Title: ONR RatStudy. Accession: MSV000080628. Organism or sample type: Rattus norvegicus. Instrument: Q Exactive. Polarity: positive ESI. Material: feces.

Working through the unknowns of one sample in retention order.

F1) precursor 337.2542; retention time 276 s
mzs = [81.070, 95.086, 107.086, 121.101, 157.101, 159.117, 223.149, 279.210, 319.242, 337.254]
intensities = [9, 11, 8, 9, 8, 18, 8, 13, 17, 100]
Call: Tentative composition C24H33O+. A better scan would help confirm this.
Annotated peaks: m/z 81.070 C6H9+; m/z 95.086 C7H11+; m/z 107.086 C8H11+; m/z 121.101 C9H13+; m/z 157.101 C12H13+; m/z 159.117 C12H15+; m/z 223.149 C17H19+; m/z 279.210 C21H27+ loss of C3H6O; m/z 319.242 C24H31+ loss of H2O; m/z 337.254 precursor

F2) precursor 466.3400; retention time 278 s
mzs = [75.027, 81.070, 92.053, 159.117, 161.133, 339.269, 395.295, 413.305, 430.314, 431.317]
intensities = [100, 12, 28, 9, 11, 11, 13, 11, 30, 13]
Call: Small ions: 161.133 C12H17+, 159.117 C12H15+, 81.070 C6H9+.

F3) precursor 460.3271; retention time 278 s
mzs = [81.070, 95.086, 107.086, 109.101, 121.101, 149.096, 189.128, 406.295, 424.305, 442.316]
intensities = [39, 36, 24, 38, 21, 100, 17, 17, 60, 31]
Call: Ranked ion formulas (unconfirmed): C24H46NO7+ (96% of fragment height). The first would be C24H45NO7 as [M+H]+. Under C24H46NO7+: peaks explained: 442.316 C24H44NO6+, 424.305 C24H42NO5+, 406.295 C24H40NO4+, 189.128 C13H17O+, 149.096 C10H13O+, 121.101 C9H13+, 109.101 C8H13+, 107.086 C8H11+, 95.086 C7H11+, 81.070 C6H9+. Mass differences fit H2O to 442.316, 2 H2O to 424.305, 3 H2O to 406.295.

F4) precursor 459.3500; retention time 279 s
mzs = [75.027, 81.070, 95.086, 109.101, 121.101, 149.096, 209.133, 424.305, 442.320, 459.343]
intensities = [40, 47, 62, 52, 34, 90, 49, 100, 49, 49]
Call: Tentative composition C29H47O4+. A better scan would help confirm this.
Annotated peaks: m/z 81.070 C6H9+; m/z 95.086 C7H11+; m/z 109.101 C8H13+; m/z 121.101 C9H13+; m/z 149.096 C10H13O+; m/z 209.133 C16H17+; m/z 459.343 precursor

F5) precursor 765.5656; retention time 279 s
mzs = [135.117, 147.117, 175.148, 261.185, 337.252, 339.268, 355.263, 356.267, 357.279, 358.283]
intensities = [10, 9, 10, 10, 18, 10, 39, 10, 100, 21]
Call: Tentatively CC(CCC(=O)OC1CCC2(C)C(C1)CC(O)C1C2CCC2(C)C(C(C)CCC(=O)O)CCC12)C1CCC2C3C(=O)CC4CC(O)CCC4(C)C3CCC12C or a related isomer (C48H76O7, [M+H]+). A better scan would help confirm this.
Annotated peaks: m/z 135.117 C10H15+; m/z 147.117 C11H15+; m/z 175.148 C13H19+; m/z 261.185 C17H25O2+; m/z 337.252 C24H33O+; m/z 339.268 C24H35O+; m/z 355.263 C24H35O2+; m/z 357.279 C24H37O2+
Structure candidates, most likely first: CC(CCC(=O)OC1CCC2(C)C(C1)CC(O)C1C2CCC2(C)C(C(C)CCC(=O)O)CCC12)C1CCC2C3C(=O)CC4CC(O)CCC4(C)C3CCC12C as [M+H]+: 0.22; CC(CCC(=O)O)C1CCC2C3C(O)CC4CC(OC(=O)CCC(C)C5CCC6C7C(O)CC8CC(O)CCC8(C)C7CC(O)C56C)CCC4(C)C3CCC12C as [M+H-H2O]+: 0.07; CC(CCC(=O)OC1CCC2(C)C(CCC3C2CC(O)C2(C)C(C(C)CCC(=O)O)CCC32)C1)C1CCC2C3CCC4CC(O)CCC4(C)C3CC(=O)C12C as [M+H]+: 0.04; not listed: 0.67

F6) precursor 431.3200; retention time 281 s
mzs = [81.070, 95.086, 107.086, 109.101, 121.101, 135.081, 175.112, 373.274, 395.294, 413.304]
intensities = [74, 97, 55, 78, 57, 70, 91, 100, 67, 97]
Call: Small ions: 121.101 C9H13+, 109.101 C8H13+, 107.086 C8H11+, 95.086 C7H11+, 81.070 C6H9+.

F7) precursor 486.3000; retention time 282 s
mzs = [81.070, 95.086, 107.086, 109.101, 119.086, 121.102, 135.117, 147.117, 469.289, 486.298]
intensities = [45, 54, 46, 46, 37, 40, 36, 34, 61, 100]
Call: Tentative composition C27H45NNaO3S+. This ion alone may not settle the call.
Annotated peaks: m/z 81.070 C6H9+; m/z 95.086 C7H11+; m/z 107.086 C8H11+; m/z 109.101 C8H13+; m/z 119.086 C9H11+; m/z 121.102 C9H13+; m/z 135.117 C10H15+; m/z 147.117 C11H15+; m/z 486.298 precursor

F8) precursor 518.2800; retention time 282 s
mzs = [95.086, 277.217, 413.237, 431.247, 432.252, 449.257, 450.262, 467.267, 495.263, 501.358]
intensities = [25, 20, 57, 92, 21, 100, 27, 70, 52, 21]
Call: Small ions: 95.086 C7H11+.

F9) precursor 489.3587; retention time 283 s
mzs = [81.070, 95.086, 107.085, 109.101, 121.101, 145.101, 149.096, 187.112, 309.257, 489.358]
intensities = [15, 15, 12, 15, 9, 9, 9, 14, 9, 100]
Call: Small ions: 149.096 C10H13O+, 145.101 C11H13+, 121.101 C9H13+, 109.101 C8H13+, 107.085 C8H11+, 95.086 C7H11+, 81.070 C6H9+.

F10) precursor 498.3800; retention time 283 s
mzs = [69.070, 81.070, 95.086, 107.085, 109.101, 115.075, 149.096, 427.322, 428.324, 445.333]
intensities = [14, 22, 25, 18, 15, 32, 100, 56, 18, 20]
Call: Tentatively Brassinolide, CC(C)C(C)C(O)C(O)C(C)C1CCC2C3COC(=O)C4CC(O)C(O)CC4(C)C3CCC12C or a related isomer (C28H48O6, [M+NH4]+).
Annotated peaks: m/z 69.070 C5H9+; m/z 81.070 C6H9+; m/z 95.086 C7H11+; m/z 107.085 C8H11+; m/z 109.101 C8H13+; m/z 115.075 C6H11O2+; m/z 149.096 C10H13O+; m/z 427.322 C28H43O3+ loss of H9NO3; m/z 445.333 C28H45O4+ loss of 2 H2O + NH3
Structure candidates for C28H48O6 [M+NH4]+, most likely first: Brassinolide, CC(C)C(C)C(O)C(O)C(C)C1CCC2C3COC(=O)C4CC(O)C(O)CC4(C)C3CCC12C: 0.35; not listed: 0.65

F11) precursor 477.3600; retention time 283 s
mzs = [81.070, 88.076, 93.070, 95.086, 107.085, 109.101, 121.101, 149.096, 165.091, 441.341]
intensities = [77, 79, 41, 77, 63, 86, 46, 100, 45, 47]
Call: Ranked ion formulas (unconfirmed): C28H50N2O2P+ (96% of fragment height). Small ions: 121.101 C9H13+, 109.101 C8H13+, 107.085 C8H11+, 95.086 C7H11+, 93.070 C7H9+, 88.076 C4H10NO+, 81.070 C6H9+.

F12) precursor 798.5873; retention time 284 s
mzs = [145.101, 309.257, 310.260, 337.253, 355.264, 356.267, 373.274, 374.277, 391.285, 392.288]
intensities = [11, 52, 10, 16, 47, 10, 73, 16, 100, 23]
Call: [2M+NH4]+ of C24H38O4; probably 12-Ketolithocholic acid, CC(CCC(=O)O)C1CCC2C3CCC4CC(O)CCC4(C)C3CC(=O)C12C or a near isomer. This ion alone may not settle the call.
Annotated peaks: m/z 145.101 C11H13+; m/z 309.257 C23H33+; m/z 337.253 C24H33O+; m/z 355.264 C24H35O2+; m/z 373.274 C24H37O3+; m/z 391.285 C24H39O4+

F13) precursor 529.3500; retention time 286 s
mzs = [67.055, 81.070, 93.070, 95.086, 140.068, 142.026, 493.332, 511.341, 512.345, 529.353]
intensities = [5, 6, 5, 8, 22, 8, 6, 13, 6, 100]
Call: Likely formula C30H50O6 ([M+Na]+, ion C30H50NaO6+).
Annotated peaks: m/z 67.055 C5H7+; m/z 81.070 C6H9+; m/z 93.070 C7H9+; m/z 95.086 C7H11+; m/z 142.026 C6H6O4+•; m/z 511.341 C30H48NaO5+ loss of H2O; m/z 512.345 C30H49NaO5+•; m/z 529.353 precursor

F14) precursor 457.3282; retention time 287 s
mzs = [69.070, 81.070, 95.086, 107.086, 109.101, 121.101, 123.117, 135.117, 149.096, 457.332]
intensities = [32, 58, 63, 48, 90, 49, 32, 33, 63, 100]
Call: Tentative composition C29H45O4+. A better scan would help confirm this.
Annotated peaks: m/z 69.070 C5H9+; m/z 81.070 C6H9+; m/z 95.086 C7H11+; m/z 107.086 C8H11+; m/z 109.101 C8H13+; m/z 121.101 C9H13+; m/z 123.117 C9H15+; m/z 135.117 C10H15+; m/z 149.096 C10H13O+; m/z 457.332 precursor

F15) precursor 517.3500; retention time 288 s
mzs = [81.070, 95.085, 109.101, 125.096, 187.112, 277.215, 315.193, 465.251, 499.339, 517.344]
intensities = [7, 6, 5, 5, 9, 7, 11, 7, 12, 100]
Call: Ranked ion formulas (unconfirmed): C29H50NaO6+ (90% of fragment height); C26H49N2O8+ (84% of fragment height). The first would be C29H50O6 as [M+Na]+. Under C29H50NaO6+: peaks explained: 499.339 C29H48NaO5+, 315.193 C18H28NaO3+, 277.215 C16H30NaO2+, 187.112 C13H15O+, 125.096 C8H13O+, 109.101 C8H13+, 95.085 C7H11+, 81.070 C6H9+. Mass differences fit H2O to 499.339.

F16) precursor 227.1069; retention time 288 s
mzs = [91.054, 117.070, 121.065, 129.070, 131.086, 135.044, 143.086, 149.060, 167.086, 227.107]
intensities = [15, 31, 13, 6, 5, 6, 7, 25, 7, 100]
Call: Tentatively Pinosylvin methyl ether, COc1cc(O)cc(C=Cc2ccccc2)c1 (C15H14O2, [M+H]+). Class: Stilbenes.
Annotated peaks: m/z 91.054 C7H7+; m/z 117.070 C9H9+; m/z 121.065 C8H9O+; m/z 129.070 C10H9+ loss of C5H6O2; m/z 131.086 C10H11+ loss of C5H4O2; m/z 135.044 C8H7O2+ loss of C7H8; m/z 143.086 C11H11+ loss of C4H4O2; m/z 149.060 C9H9O2+ loss of C6H6; m/z 167.086 C13H11+ loss of C2H4O2; m/z 227.107 precursor
Structure candidates for C15H14O2 [M+H]+, most likely first: Pinosylvin methyl ether, COc1cc(O)cc(C=Cc2ccccc2)c1: 0.65; C=C1C(OC)=CC(=O)C1C=Cc1ccccc1: 0.04; 5-methoxy-2-[(E)-2-phenylethenyl]phenol, COc1ccc(C=Cc2ccccc2)c(O)c1: 0.03; not listed: 0.28

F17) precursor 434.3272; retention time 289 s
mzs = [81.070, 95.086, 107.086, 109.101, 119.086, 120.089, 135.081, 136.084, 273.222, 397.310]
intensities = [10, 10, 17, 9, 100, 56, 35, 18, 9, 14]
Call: The ion is C26H44NO4+. A better scan would help confirm this.
Annotated peaks: m/z 81.070 C6H9+; m/z 95.086 C7H11+; m/z 107.086 C8H11+; m/z 109.101 C8H13+; m/z 119.086 C9H11+; m/z 135.081 C9H11O+; m/z 273.222 C19H29O+

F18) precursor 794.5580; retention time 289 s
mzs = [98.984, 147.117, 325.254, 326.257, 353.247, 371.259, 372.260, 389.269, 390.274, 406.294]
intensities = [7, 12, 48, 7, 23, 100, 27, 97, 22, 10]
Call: Likely formula C24H36O4 ([2M+NH4]+, ion C48H76NO8+). This ion alone may not settle the call.
Annotated peaks: m/z 147.117 C11H15+; m/z 325.254 C23H33O+; m/z 353.247 C24H33O2+; m/z 371.259 C24H35O3+; m/z 389.269 C24H37O4+

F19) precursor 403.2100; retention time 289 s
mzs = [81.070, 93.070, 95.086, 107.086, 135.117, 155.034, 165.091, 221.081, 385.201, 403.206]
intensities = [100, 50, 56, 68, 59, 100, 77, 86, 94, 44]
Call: Likely formula C23H30O6 ([M+H]+, ion C23H31O6+). A better scan would help confirm this.
Annotated peaks: m/z 81.070 C6H9+; m/z 93.070 C7H9+; m/z 95.086 C7H11+; m/z 107.086 C8H11+; m/z 135.117 C10H15+; m/z 155.034 C7H7O4+; m/z 165.091 C10H13O2+; m/z 221.081 C12H13O4+; m/z 385.201 C23H29O5+ loss of H2O

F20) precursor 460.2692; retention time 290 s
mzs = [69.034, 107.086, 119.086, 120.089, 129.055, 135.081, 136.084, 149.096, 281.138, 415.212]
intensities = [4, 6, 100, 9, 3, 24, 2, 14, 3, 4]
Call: Likely formula C26H34O6 ([M+NH4]+, ion C26H38NO6+). A better scan would help confirm this.
Annotated peaks: m/z 107.086 C8H11+; m/z 119.086 C9H11+; m/z 135.081 C9H11O+; m/z 149.096 C10H13O+; m/z 415.212 C24H31O6+ loss of C2H7N

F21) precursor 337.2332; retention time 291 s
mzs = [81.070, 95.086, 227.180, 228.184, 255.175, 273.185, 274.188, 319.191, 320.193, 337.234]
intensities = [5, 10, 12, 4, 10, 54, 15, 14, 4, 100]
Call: Tentative composition C18H34NaO4+. This ion alone may not settle the call.

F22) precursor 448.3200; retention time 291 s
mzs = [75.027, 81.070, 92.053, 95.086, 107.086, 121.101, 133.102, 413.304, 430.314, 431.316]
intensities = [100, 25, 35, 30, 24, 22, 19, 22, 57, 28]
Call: Small ions: 133.102 C10H13+, 121.101 C9H13+, 107.086 C8H11+, 95.086 C7H11+, 81.070 C6H9+.

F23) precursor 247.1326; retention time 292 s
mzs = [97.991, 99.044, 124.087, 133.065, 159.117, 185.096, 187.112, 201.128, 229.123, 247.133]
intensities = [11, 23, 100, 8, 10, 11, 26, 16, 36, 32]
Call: The ion is C15H19O3+.
Annotated peaks: m/z 99.044 C5H7O2+; m/z 133.065 C9H9O+; m/z 159.117 C12H15+ loss of C3H4O3; m/z 185.096 C13H13O+ loss of C2H6O2; m/z 187.112 C13H15O+ loss of C2H4O2; m/z 201.128 C14H17O+ loss of CH2O2; m/z 229.123 C15H17O2+ loss of H2O; m/z 247.133 precursor

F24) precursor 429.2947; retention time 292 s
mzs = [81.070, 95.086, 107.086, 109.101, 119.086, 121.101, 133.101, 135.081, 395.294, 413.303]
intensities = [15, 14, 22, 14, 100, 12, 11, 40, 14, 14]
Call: Tentative composition C25H42NaO4+. A better scan would help confirm this.
Annotated peaks: m/z 81.070 C6H9+; m/z 95.086 C7H11+; m/z 107.086 C8H11+; m/z 109.101 C8H13+; m/z 119.086 C9H11+; m/z 121.101 C9H13+; m/z 133.101 C10H13+; m/z 135.081 C9H11O+

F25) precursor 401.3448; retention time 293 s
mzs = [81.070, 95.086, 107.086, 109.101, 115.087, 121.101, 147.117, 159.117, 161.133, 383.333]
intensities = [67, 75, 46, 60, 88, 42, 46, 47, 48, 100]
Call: Mass differences fit H2O to 383.333. Small ions: 161.133 C12H17+, 159.117 C12H15+, 147.117 C11H15+, 121.101 C9H13+, 115.087 C5H11N2O+, 109.101 C8H13+, 107.086 C8H11+, 95.086 C7H11+, 81.070 C6H9+.

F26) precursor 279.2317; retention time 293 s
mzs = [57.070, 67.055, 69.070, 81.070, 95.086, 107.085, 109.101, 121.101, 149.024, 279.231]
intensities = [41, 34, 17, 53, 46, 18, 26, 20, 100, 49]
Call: The ion is C18H31O2+.
Annotated peaks: m/z 57.070 C4H9+; m/z 67.055 C5H7+; m/z 69.070 C5H9+; m/z 81.070 C6H9+; m/z 95.086 C7H11+; m/z 107.085 C8H11+; m/z 109.101 C8H13+; m/z 121.101 C9H13+; m/z 279.231 precursor

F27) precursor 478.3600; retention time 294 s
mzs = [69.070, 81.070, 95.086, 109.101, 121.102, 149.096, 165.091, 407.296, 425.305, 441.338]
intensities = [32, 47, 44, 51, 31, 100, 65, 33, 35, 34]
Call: Small ions: 149.096 C10H13O+, 121.102 C9H13+, 109.101 C8H13+, 95.086 C7H11+, 81.070 C6H9+, 69.070 C5H9+.

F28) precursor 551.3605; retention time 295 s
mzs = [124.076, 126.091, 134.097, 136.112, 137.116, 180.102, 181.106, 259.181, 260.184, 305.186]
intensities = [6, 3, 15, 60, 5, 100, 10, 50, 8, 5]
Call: Small ions: 136.112 C9H14N+, 134.097 C9H12N+.

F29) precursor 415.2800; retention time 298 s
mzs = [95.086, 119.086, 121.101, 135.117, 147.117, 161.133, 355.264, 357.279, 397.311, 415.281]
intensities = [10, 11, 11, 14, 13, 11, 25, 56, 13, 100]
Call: [M+Na]+ of C24H40O4; probably ChenoDeoxyCholic acid, CC(CCC(=O)O)C1CCC2C3C(O)CC4CC(O)CCC4(C)C3CCC12C or a near isomer.
Annotated peaks: m/z 95.086 C7H11+; m/z 119.086 C9H11+; m/z 121.101 C9H13+; m/z 135.117 C10H15+; m/z 147.117 C11H15+; m/z 161.133 C12H17+; m/z 355.264 C24H35O2+ loss of H5NaO2; m/z 357.279 C24H37O2+ loss of H3NaO2; m/z 415.281 precursor
Structure candidates for C24H40O4 [M+Na]+, most likely first: Deoxycholic acid, CC(CCC(=O)O)C1CCC2C3CCC4CC(O)CCC4(C)C3CC(O)C12C: 0.30; CC(CCC(=O)O)C1CCC2C3CCC4CC(O)CCC4(C)C3C(O)CC12C: 0.07; ChenoDeoxyCholic acid, CC(CCC(=O)O)C1CCC2C3C(O)CC4CC(O)CCC4(C)C3CCC12C: 0.07; not listed: 0.56

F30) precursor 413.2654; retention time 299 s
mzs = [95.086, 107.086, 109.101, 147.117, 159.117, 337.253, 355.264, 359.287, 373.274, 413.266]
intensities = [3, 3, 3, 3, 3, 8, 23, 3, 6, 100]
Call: Likely formula C24H38O4 ([M+Na]+, ion C24H38NaO4+).
Annotated peaks: m/z 95.086 C7H11+; m/z 107.086 C8H11+; m/z 109.101 C8H13+; m/z 147.117 C11H15+; m/z 159.117 C12H15+; m/z 355.264 C24H35O2+ loss of H3NaO2; m/z 413.266 precursor
Structure candidates for C24H38O4 [M+Na]+, most likely first: Apocholic acid, CC(CCC(=O)O)C1CCC2=C3CCC4CC(O)CCC4(C)C3CC(O)C21C: 0.21; 3a,7k-chenodeoxy-cholic-acid, CC(CCC(=O)O)C1CCC2C3C(=O)CC4CC(O)CCC4(C)C3CCC12C: 0.19; 6beta-Hydroxy-3-oxo-5beta-cholan-24-oic Acid, CC(CCC(=O)O)C1CCC2C3CC(O)C4CC(=O)CCC4(C)C3CCC12C: 0.06; 3beta-Hydroxy-11-oxo-5beta-cholan-24-oic Acid, CC(CCC(=O)O)C1CCC2C3CCC4CC(O)CCC4(C)C3C(=O)CC12C: 0.06; not listed: 0.48

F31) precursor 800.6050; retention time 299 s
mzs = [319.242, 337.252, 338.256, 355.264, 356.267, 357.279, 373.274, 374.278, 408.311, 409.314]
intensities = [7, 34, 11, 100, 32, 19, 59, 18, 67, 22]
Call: Tentative composition C48H82NO8+. This ion alone may not settle the call.
Annotated peaks: m/z 319.242 C24H31+; m/z 337.252 C24H33O+; m/z 355.264 C24H35O2+; m/z 357.279 C24H37O2+; m/z 373.274 C24H37O3+; m/z 408.311 C24H42NO4+

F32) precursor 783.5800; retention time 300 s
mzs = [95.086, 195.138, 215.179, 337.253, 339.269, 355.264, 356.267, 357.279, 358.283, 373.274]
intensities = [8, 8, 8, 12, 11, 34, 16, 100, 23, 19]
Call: Tentatively CC(CCC(=O)O)C1CCC2C3C(O)CC4CC(OC(=O)CCC(C)C5CCC6C7C(O)CC8CC(O)CCC8(C)C7CC(O)C56C)CCC4(C)C3CCC12C or a related isomer (C48H78O8, [M+H]+).
Annotated peaks: m/z 95.086 C7H11+; m/z 195.138 C12H19O2+; m/z 215.179 C16H23+; m/z 337.253 C24H33O+; m/z 339.269 C24H35O+; m/z 355.264 C24H35O2+; m/z 357.279 C24H37O2+; m/z 373.274 C24H37O3+
Structure candidates for C48H78O8 [M+H]+, most likely first: CC(CCC(=O)O)C1CCC2C3C(O)CC4CC(OC(=O)CCC(C)C5CCC6C7C(O)CC8CC(O)CCC8(C)C7CC(O)C56C)CCC4(C)C3CCC12C: 0.38; CC(CCC(=O)OC1CCC2(C)C(C1)CC(O)C1C2CC(O)C2(C)C(C(C)CCC(=O)O)CCC12)C1CCC2C3CCC4CC(O)CCC4(C)C3CC(O)C12C: 0.10; CC(CCC(=O)OC1CCC2(C)C(C1)CC(O)C1C2CC(O)C2(C)C(C(C)CCC(=O)O)CCC12)C1CCC2C3C(O)CC4CC(O)CCC4(C)C3CCC12C: 0.07; not listed: 0.45

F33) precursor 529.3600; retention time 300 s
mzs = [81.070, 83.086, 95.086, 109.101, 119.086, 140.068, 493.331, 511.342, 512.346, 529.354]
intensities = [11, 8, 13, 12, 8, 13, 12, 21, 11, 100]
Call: Small ions: 119.086 C9H11+, 109.101 C8H13+, 95.086 C7H11+, 83.086 C6H11+, 81.070 C6H9+.

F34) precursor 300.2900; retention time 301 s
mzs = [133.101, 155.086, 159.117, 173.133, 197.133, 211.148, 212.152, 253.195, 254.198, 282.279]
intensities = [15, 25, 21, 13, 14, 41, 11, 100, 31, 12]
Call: Likely formula C18H37NO2 ([M+H]+, ion C18H38NO2+). Much of the strong signal is not assigned to this ion.
